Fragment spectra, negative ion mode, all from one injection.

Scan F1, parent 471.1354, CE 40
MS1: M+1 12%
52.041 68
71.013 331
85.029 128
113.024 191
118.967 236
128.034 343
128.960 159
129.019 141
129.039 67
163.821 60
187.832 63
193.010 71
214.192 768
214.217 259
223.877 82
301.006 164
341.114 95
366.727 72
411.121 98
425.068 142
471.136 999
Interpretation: No confident formula. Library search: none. Retention time: 1.6 min.

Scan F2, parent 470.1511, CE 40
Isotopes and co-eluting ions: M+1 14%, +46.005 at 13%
59.090 25
97.035 25
128.034 999 C5H6NO3-
167.799 27
207.116 29
300.990 144 C6H7NO13-•
Interpretation: Best ion formula, uncertain: C17H28NO14-. Confidence 0.69. Retention time: 1.6 min.
Ranked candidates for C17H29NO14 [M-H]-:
  Glycan 6-Sialylgalactose, CC(=O)NC1C(O)CC(OCC2OC(O)C(O)C(O)C2O)(C(=O)O)OC1C(O)C(O)CO (0.16)
  NC(CCC(=O)OCC1OC(OC2C(CO)OC(O)C(O)C2O)C(O)C(O)C1O)C(=O)O (0.07)
  NC(CCC(=O)OCC1OC(OC2(CO)OC(CO)C(O)C2O)C(O)C(O)C1O)C(=O)O (0.06)
  NC(CCC(=O)OC1C(OC2C(CO)OC(O)C(O)C2O)OC(CO)C(O)C1O)C(=O)O (0.04)
  other (0.67)

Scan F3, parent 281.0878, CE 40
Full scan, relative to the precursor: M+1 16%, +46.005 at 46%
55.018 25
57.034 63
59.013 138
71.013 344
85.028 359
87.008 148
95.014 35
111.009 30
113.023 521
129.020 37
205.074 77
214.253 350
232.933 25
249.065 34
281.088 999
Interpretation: No confident formula. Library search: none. Retention time: 1.6 min.

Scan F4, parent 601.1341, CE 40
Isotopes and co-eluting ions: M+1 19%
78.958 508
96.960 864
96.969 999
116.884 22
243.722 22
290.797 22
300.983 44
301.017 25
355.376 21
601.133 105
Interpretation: Reads as inorganic or metal-containing ion. This scan alone may not settle the call. Confidence 0.78. Retention time: 1.6 min.

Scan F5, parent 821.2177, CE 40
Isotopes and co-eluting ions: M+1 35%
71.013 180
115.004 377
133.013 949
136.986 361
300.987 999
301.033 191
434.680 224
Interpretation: No confident formula. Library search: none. Retention time: 1.6 min.

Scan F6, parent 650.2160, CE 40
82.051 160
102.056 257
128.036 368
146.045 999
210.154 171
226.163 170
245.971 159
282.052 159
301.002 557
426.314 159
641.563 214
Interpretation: No confident formula. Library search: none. Retention time: 1.6 min.

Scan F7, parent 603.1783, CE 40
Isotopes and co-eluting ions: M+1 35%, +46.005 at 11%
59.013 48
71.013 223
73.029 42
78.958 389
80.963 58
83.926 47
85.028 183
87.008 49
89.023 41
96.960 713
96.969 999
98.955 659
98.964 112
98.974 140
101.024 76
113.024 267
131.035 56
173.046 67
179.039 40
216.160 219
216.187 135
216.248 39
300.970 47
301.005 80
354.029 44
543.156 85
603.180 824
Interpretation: No confident formula. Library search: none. Retention time: 1.6 min.

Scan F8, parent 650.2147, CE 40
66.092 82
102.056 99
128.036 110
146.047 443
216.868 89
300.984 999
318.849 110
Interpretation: No confident formula. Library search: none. Retention time: 1.6 min.

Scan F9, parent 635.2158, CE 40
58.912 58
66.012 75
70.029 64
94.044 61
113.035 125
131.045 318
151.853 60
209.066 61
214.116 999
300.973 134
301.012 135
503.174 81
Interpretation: No confident formula. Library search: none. Retention time: 1.6 min.

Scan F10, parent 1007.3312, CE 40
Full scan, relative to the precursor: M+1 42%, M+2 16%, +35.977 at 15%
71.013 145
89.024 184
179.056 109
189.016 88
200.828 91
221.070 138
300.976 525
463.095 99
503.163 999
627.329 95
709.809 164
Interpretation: The ion at 503.163 would be the monomer if this is a proton-bound dimer. No confident formula. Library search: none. Retention time: 1.6 min.

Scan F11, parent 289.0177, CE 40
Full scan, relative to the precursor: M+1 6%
71.013 83 C3H3O2-
115.003 324 C4H3O4-
133.013 999 C4H5O5-
289.018 117 precursor
Interpretation: Best ion formula, uncertain: C10H9O10-. Confidence 0.56. Retention time: 1.6 min.
Ranked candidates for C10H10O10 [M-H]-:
  O=CCC1(O)CC(=O)OC(C(=O)O)CC(=O)OOC1=O (0.10)
  1,4,7,10,13-pentaoxacyclopentadecane-2,5,8,11,14-pentone, O=C1COC(=O)COC(=O)COC(=O)COC(=O)CO1 (0.04)
  other (0.86)

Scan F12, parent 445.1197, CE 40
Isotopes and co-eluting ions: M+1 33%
59.013 480 C2H3O2-
68.955 78
102.957 362
103.003 999 C3H3O4-
230.138 98
300.971 300
301.013 172
Interpretation: Best ion formula, uncertain: C15H25O15-. This scan alone may not settle the call. Confidence 0.70. Retention time: 1.6 min.

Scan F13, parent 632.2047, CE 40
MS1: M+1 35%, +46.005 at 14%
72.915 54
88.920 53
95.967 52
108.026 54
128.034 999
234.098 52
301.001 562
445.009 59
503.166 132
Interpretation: No confident formula. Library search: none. Retention time: 1.6 min.

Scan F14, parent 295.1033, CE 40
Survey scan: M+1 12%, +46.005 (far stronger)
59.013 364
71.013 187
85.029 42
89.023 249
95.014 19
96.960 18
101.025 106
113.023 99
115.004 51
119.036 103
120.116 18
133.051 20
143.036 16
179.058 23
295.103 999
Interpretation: No confident formula. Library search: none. Retention time: 1.6 min.

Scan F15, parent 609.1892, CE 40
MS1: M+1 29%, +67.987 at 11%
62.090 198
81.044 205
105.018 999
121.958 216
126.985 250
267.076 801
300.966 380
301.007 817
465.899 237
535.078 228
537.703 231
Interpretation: Best ion formula, uncertain: C21H37O20-. Another ion of the same compound would help confirm this. Some main peaks are unassigned, so the spectrum may be mixed. Retention time: 1.6 min.

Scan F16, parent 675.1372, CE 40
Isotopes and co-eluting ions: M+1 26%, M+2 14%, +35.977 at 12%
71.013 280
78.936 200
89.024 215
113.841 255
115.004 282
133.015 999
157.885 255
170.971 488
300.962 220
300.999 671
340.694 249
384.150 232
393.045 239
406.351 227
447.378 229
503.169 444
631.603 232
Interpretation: No confident formula. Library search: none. Retention time: 1.6 min.

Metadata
Organism: Triticum aestivum
Mass spectrometer: Thermo Q Exactive HF-X Orbitrap
Material: grain
Strain: Zhoumai 22
Method: negative polarity, C18
Extract: 80% methanol
Sample metadata: sample source: wheat grains; cultivar: ZM22
Study: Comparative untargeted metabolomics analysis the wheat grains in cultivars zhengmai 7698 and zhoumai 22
